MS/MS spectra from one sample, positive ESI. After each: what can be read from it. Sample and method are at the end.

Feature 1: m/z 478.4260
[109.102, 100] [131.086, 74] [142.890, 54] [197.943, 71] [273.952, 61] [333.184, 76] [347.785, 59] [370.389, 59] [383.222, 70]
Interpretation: Ion formula probably C30H56NO3+. Eluted at 1118 s.

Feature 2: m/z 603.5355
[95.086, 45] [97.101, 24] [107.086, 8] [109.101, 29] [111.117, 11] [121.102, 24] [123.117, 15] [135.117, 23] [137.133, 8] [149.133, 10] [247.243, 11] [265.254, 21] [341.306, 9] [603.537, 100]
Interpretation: C39H71O4+; most likely C39H72O5 as [M+H-H2O]+. No structure assigned. Likely class: Glycerolipids. Estimated probability 0.90. Eluted at 1090 s.
Peak assignments: m/z 95.086 C7H11+; m/z 97.101 C7H13+; m/z 107.086 C8H11+; m/z 109.101 C8H13+; m/z 111.117 C8H15+; m/z 121.102 C9H13+; m/z 123.117 C9H15+; m/z 135.117 C10H15+; m/z 137.133 C10H17+; m/z 149.133 C11H17+; m/z 247.243 C18H31+; m/z 265.254 C18H33O+; m/z 341.306 C21H41O3+; m/z 603.537 C39H71O4+ (precursor)

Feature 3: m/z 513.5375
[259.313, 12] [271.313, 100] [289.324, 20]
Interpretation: Reads as inorganic or metal-containing ion. This scan alone may not settle the call. Estimated probability 0.78. Eluted at 1219 s.

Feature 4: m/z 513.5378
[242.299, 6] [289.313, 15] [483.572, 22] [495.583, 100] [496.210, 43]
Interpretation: Reads as inorganic or metal-containing ion. This scan alone may not settle the call. Estimated probability 0.78. Eluted at 1206 s.

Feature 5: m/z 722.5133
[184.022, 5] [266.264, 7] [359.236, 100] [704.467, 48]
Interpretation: Ion formula probably C41H73NO7P+. This scan alone may not settle the call. Estimated probability 0.72. Eluted at 1159 s.
Peak assignments: m/z 359.236 C19H36O4P+

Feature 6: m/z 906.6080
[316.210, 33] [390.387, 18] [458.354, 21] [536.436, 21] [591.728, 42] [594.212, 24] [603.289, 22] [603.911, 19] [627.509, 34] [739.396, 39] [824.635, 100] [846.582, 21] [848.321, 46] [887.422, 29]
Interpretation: Ion formula probably C47H89NO13P+. Much of the strong signal is not assigned to this ion. Eluted at 1106 s.

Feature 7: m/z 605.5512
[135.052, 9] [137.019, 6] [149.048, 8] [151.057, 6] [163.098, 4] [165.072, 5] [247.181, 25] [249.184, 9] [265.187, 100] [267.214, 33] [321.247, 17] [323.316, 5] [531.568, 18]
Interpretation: Ion formula probably C39H73O4+. This scan alone may not settle the call. Much of the strong signal is not assigned to this ion. Eluted at 1149 s.

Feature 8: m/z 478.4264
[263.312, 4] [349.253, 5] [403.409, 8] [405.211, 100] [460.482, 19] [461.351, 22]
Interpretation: Ion formula probably C30H56NO3+. This scan alone may not settle the call. Much of the strong signal is not assigned to this ion. Eluted at 1096 s.

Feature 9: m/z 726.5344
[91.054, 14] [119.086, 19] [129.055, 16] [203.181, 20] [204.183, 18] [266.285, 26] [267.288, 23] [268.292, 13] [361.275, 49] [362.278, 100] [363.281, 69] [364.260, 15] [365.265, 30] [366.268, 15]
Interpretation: Ion formula probably C41H75NO7P+. Likely class: Glycerophospholipids. The selected precursor is its M+2 isotope peak. Estimated probability 0.87. Eluted at 1237 s.

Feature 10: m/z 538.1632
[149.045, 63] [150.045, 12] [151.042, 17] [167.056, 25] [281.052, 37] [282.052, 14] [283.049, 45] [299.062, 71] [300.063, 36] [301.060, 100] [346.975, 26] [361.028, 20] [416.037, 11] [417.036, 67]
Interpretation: Small ions: 149.045 C5H9O5+. Eluted at 1144 s.

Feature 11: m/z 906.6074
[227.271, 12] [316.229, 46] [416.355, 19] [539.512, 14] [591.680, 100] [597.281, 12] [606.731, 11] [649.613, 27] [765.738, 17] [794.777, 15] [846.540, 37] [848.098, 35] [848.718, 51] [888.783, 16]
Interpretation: Ion formula probably C47H89NO13P+. Eluted at 1115 s.

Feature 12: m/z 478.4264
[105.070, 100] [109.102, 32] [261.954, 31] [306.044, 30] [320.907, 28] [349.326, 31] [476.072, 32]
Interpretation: Ion formula probably C30H56NO3+. Eluted at 1106 s.

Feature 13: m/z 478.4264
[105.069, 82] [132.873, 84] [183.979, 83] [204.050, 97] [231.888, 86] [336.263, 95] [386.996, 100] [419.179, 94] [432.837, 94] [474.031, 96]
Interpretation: Ion formula probably C30H56NO3+. This scan alone may not settle the call. Eluted at 1096 s.

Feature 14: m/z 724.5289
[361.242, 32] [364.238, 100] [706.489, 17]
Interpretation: Composition C41H75NO7P+; not identified further. Likely class: Glycerophospholipids. This scan alone may not settle the call. Estimated probability 0.98. Eluted at 1245 s.
Peak assignments: m/z 361.242 C25H31NO+•

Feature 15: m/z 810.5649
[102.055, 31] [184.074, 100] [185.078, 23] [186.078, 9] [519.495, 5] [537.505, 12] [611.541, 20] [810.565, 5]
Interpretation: C45H81NO9P+; most likely C45H80NO9P as [M+H]+. No structure assigned. Estimated probability 0.81. Eluted at 1137 s.
Peak assignments: m/z 102.055 C4H8NO2+; m/z 184.074 C5H15NO4P+; m/z 519.495 C38H63+; m/z 537.505 C38H65O+; m/z 611.541 C41H71O3+ loss of C4H10NO6P; m/z 810.565 C45H81NO9P+ (precursor)

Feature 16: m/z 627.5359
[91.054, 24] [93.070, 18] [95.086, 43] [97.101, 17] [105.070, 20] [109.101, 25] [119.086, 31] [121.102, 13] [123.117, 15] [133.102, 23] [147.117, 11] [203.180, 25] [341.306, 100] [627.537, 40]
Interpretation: Ion formula probably C41H71O4+. Eluted at 1083 s.
Peak assignments: m/z 91.054 C7H7+; m/z 93.070 C7H9+; m/z 95.086 C7H11+; m/z 97.101 C7H13+; m/z 105.070 C8H9+; m/z 109.101 C8H13+; m/z 119.086 C9H11+; m/z 121.102 C9H13+; m/z 123.117 C9H15+; m/z 133.102 C10H13+; m/z 147.117 C11H15+; m/z 203.180 C15H23+; m/z 341.306 C21H41O3+; m/z 627.537 C41H71O4+ (precursor)

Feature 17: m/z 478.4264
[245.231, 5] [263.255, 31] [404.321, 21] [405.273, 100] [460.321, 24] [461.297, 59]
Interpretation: Ion formula probably C30H56NO3+. This scan alone may not settle the call. Much of the strong signal is not assigned to this ion. Eluted at 1106 s.

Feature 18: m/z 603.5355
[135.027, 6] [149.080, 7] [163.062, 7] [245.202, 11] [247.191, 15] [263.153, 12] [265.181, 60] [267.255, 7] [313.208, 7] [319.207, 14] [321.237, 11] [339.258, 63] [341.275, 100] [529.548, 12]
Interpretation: Ion formula probably C39H71O4+. Much of the strong signal is not assigned to this ion. Eluted at 1090 s.

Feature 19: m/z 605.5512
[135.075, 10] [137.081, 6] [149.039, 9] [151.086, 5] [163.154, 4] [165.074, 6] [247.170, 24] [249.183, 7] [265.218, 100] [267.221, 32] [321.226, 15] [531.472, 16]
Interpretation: Ion formula probably C39H73O4+. Eluted at 1158 s.

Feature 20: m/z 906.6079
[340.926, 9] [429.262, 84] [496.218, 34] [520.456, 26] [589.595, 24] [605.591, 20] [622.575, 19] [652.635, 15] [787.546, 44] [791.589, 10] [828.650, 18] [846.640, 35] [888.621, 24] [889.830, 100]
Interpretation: Ion formula probably C47H89NO13P+. This ion alone may not settle the call. Eluted at 1134 s.

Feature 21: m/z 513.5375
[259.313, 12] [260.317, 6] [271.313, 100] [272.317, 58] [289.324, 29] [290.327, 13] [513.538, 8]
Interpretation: Reads as inorganic or metal-containing ion. This scan alone may not settle the call. Estimated probability 0.78. Eluted at 1215 s.

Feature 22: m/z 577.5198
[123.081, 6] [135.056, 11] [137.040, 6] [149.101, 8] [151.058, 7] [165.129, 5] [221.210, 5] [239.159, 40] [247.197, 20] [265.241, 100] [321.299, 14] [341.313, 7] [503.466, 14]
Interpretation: Composition C37H69O4+; not identified further. This scan alone may not settle the call. Much of the strong signal is not assigned to this ion. Eluted at 1130 s.

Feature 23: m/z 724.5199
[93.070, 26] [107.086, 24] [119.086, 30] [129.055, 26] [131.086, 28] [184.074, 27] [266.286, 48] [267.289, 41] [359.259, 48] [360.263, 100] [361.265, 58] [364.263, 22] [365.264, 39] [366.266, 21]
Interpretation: Ion formula probably C41H73NO7P+. Likely class: Glycerophospholipids. The selected precursor is its M+2 isotope peak. Estimated probability 0.89. Eluted at 1162 s.

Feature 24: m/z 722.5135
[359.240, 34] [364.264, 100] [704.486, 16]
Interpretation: Probably PE 36:4, C41H74NO8P, as [M+H-H2O]+. This scan alone may not settle the call. Estimated probability 0.75. Eluted at 1168 s.
Peak assignments: m/z 364.264 C25H34NO+

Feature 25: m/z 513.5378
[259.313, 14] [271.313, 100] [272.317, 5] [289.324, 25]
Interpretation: Reads as inorganic or metal-containing ion. This scan alone may not settle the call. Estimated probability 0.78. Eluted at 1206 s.

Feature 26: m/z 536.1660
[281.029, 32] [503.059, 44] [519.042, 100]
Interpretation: Reads as siloxane background ion. This scan alone may not settle the call. Estimated probability 0.93. Eluted at 1142 s.

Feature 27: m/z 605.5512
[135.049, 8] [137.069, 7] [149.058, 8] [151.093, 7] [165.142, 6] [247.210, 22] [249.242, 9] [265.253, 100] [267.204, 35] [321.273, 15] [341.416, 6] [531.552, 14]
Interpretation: Ion formula probably C39H73O4+. Estimated probability 0.86. Eluted at 1168 s.
Peak assignments: m/z 265.253 C18H33O+; m/z 531.552 C37H71O+ loss of C2H2O3

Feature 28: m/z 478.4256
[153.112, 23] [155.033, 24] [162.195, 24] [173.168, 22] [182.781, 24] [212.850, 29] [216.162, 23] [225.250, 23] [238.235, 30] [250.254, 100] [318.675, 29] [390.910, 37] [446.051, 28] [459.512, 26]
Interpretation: Ion formula probably C30H56NO3+. Eluted at 1086 s.

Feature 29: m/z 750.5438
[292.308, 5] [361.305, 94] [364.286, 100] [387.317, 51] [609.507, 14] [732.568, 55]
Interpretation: Composition C43H77NO7P+; not identified further. This scan alone may not settle the call. Eluted at 1243 s.

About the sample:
Organism: Homo sapiens
MS platform: LTQ Orbitrap Velos
Study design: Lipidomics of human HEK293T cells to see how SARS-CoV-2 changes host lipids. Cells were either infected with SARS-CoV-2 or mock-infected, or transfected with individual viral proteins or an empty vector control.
Sample metadata: material: cells; strain: HEK293T-ACE2; treatment: mock infection
Dataset: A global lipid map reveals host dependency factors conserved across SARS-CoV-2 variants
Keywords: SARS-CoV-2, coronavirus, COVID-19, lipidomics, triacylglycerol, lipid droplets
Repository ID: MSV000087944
